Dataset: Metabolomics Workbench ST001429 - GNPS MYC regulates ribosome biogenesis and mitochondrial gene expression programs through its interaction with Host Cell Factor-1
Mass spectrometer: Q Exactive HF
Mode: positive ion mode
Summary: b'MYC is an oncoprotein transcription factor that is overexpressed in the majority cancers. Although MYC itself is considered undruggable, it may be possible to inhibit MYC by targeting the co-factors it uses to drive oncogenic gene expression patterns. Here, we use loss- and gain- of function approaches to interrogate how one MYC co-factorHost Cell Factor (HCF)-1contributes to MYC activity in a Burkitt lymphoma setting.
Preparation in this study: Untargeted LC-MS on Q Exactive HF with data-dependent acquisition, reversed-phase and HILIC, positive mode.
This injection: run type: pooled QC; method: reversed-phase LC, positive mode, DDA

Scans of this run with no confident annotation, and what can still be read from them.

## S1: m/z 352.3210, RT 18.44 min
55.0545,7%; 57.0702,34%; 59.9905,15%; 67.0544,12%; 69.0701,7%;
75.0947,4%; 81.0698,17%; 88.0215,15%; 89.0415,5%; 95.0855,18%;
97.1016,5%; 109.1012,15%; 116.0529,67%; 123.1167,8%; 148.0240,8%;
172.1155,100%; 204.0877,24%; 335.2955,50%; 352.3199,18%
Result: The ion is C22H42NO2+. This scan alone may not settle the call. Some main peaks are unassigned, so the spectrum may be mixed.

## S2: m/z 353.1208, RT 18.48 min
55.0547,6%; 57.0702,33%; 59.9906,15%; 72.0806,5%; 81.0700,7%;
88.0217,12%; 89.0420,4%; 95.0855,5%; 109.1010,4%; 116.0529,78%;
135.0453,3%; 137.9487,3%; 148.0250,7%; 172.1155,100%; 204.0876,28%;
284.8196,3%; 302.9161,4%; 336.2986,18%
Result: Low-mass fragments fit 95.0855 C7H11+, 81.0700 C6H9+, 57.0702 C4H9+, 55.0547 C4H7+.

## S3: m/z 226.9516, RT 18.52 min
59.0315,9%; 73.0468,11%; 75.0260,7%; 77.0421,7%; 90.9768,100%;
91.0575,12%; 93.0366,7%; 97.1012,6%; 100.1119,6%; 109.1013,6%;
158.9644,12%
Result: Reads as salt cluster ion (C3HO4F3Na3+). (p = 0.97)
